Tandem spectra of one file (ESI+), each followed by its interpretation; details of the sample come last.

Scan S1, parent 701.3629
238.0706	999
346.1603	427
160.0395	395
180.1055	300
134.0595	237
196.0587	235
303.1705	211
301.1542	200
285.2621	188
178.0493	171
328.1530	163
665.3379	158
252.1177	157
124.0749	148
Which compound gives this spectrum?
Losses from the precursor: 2 H2O to 665.3379. RT = 403 s

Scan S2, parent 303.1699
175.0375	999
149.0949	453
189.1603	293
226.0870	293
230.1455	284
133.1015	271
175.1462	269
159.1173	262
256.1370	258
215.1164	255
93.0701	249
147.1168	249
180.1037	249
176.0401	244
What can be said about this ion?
Tentative composition C17H23N2O3+. A better scan would help confirm this. RT = 406 s

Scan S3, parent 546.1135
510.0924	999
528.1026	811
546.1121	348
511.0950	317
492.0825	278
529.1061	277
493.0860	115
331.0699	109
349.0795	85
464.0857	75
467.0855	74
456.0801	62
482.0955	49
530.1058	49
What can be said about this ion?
Main product ions: 528.1026 C27H18N3O9+, 510.0924 C27H16N3O8+, 492.0825 C27H14N3O7+, 464.0857 C26H14N3O6+, 349.0795 C19H13N2O5+, 331.0699 C19H11N2O4+. C27H20N3O10+; most likely C27H19N3O10 as [M+H]+. No structure assigned. (p = 0.87). RT = 409 s.
Possible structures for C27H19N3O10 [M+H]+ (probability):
  13% O=C(O)c1cc(N=C2C=C(Nc3ccc(O)c(C(=O)O)c3)C(=Nc3ccc(O)c(C(=O)O)c3)C=C2O)ccc1O
  87% not listed

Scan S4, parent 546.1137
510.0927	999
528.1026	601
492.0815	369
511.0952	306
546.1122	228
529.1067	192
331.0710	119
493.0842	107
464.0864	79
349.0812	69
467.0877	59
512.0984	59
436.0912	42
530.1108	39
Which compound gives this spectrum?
Peaks explained: 528.1026 C27H18N3O9+, 510.0927 C27H16N3O8+, 492.0815 C27H14N3O7+. C27H20N3O10+; most likely C27H19N3O10 as [M+H]+. No structure assigned. (p = 0.87). RT = 410 s.
Possible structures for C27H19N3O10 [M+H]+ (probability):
  13% O=C(O)c1cc(N=C2C=C(Nc3ccc(O)c(C(=O)O)c3)C(=Nc3ccc(O)c(C(=O)O)c3)C=C2O)ccc1O
  87% not listed

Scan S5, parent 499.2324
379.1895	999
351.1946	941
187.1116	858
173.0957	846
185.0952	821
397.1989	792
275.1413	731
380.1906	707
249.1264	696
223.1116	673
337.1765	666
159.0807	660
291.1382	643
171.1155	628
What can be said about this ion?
Tentative composition C28H35O8+. (p = 0.82). RT = 411 s

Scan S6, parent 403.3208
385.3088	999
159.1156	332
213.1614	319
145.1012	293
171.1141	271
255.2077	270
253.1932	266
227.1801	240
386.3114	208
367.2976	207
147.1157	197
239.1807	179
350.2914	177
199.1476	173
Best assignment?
The ion is C26H43O3+. A better scan would help confirm this. (p = 0.97). RT = 412 s.
Possible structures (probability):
  18% CC(CCC(O)CCO)C1CCC2C3C(O)CC4CC(O)CCC4(C)C3CC(O)C12C as [M+H-2H2O]+
  5% C=C1C(O)CC(=CC=C2CCCC3(C)C2CCC3C(C)CCCC(C)O)CC1O as [M+H]+
  77% not listed

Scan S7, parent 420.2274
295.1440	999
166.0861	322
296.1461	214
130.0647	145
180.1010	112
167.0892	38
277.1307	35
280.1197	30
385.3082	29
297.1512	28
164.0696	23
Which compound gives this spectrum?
Peaks explained: 295.1440 C18H19N2O2+, 180.1010 C10H14NO2+, 166.0861 C9H12NO2+, 130.0647 C9H8N+. Tentative composition C25H30N3O3+. (p = 0.61). RT = 414 s

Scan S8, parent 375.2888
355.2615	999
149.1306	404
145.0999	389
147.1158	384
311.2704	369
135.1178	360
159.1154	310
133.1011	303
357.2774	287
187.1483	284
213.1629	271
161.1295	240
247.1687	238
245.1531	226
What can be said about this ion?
The ion is C24H39O3+. Class: Steroids and steroid derivatives. (p = 0.99). RT = 423 s

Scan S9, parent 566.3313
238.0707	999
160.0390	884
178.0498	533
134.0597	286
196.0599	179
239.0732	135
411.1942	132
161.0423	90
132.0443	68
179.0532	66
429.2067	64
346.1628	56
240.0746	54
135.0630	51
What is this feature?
Main product ions: 238.0707 C11H12NO5+, 196.0599 C9H10NO4+, 178.0498 C9H8NO3+, 160.0390 C9H6NO2+, 134.0597 C8H8NO+, 132.0443 C8H6NO+. Tentative composition C30H48NO9+. (p = 0.64). RT = 427 s

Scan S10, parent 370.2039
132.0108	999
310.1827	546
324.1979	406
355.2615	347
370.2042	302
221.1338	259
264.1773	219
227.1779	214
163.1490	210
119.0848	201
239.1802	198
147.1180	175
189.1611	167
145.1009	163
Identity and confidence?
Tentative composition C19H32NO4S+. (p = 0.81). RT = 428 s

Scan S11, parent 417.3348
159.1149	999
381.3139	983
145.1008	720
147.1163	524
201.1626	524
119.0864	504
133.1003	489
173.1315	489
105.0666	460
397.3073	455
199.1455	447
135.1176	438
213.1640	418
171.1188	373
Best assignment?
Fragment formulas: 381.3139 C27H41O+, 145.1008 C11H13+. The ion is C27H45O3+. RT = 437 s

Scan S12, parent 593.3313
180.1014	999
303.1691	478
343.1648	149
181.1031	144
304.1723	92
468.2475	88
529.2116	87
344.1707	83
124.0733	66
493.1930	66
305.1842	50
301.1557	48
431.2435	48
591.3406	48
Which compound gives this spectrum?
Fragments: 468.2475 C26H34N3O5+, 343.1648 C19H23N2O4+, 303.1691 C17H23N2O3+, 180.1014 C10H14NO2+. Tentatively Urobilinogen, CCC1=C(C)C(Cc2[nH]c(Cc3[nH]c(CC4NC(=O)C(C)=C4CC)c(C)c3CCC(=O)O)c(CCC(=O)O)c2C)NC1=O (C33H44N4O6, [M+H]+). Class: Tetrapyrroles and derivatives. (p = 0.61). RT = 439 s.
Possible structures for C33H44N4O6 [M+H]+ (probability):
  61% Urobilinogen, CCC1=C(C)C(Cc2[nH]c(Cc3[nH]c(CC4NC(=O)C(C)=C4CC)c(C)c3CCC(=O)O)c(CCC(=O)O)c2C)NC1=O
  6% CCC1=C(C)C(Cc2[nH]c(Cc3[nH]c(CC4NC(=O)C(CC)=C4C)c(C)c3CCC(=O)O)c(CCC(=O)O)c2C)NC1=O
  33% not listed

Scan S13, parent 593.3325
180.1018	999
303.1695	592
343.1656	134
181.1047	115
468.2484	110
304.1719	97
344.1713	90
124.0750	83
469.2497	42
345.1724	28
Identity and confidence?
Tentatively Urobilinogen, CCC1=C(C)C(Cc2[nH]c(Cc3[nH]c(CC4NC(=O)C(C)=C4CC)c(C)c3CCC(=O)O)c(CCC(=O)O)c2C)NC1=O (C33H44N4O6, [M+H]+). Class: Tetrapyrroles and derivatives. (p = 0.65). RT = 444 s.
Possible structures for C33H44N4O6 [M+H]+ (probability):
  65% Urobilinogen, CCC1=C(C)C(Cc2[nH]c(Cc3[nH]c(CC4NC(=O)C(C)=C4CC)c(C)c3CCC(=O)O)c(CCC(=O)O)c2C)NC1=O
  6% CCC1=C(C)C(Cc2[nH]c(Cc3[nH]c(CC4NC(=O)C(CC)=C4C)c(C)c3CCC(=O)O)c(CCC(=O)O)c2C)NC1=O
  29% not listed

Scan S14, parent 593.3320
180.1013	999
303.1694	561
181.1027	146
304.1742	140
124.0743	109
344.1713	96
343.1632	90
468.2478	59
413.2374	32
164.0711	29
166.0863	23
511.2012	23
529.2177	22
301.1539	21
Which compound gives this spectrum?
Assigned ions: 343.1632 C19H23N2O4+, 303.1694 C17H23N2O3+, 180.1013 C10H14NO2+, 124.0743 C7H10NO+. Tentatively Urobilinogen, CCC1=C(C)C(Cc2[nH]c(Cc3[nH]c(CC4NC(=O)C(C)=C4CC)c(C)c3CCC(=O)O)c(CCC(=O)O)c2C)NC1=O (C33H44N4O6, [M+H]+). Class: Tetrapyrroles and derivatives. (p = 0.63). RT = 446 s.
Possible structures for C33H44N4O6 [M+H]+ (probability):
  63% Urobilinogen, CCC1=C(C)C(Cc2[nH]c(Cc3[nH]c(CC4NC(=O)C(C)=C4CC)c(C)c3CCC(=O)O)c(CCC(=O)O)c2C)NC1=O
  6% CCC1=C(C)C(Cc2[nH]c(Cc3[nH]c(CC4NC(=O)C(CC)=C4C)c(C)c3CCC(=O)O)c(CCC(=O)O)c2C)NC1=O
  31% not listed

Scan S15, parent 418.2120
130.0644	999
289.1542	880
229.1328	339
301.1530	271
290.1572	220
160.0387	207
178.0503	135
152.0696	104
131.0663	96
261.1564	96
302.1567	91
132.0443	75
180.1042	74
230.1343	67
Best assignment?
C25H28N3O3+; most likely C25H27N3O3 as [M+H]+. No structure assigned. (p = 0.84). RT = 451 s

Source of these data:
The study covers: Homo sapiens, Rattus norvegicus
Mass spectrometer: maXis
Preparation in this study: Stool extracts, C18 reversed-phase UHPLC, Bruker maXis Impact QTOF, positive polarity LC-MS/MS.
Material: stool
Method: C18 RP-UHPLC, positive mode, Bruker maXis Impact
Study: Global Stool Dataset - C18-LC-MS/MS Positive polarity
Keywords: Stool
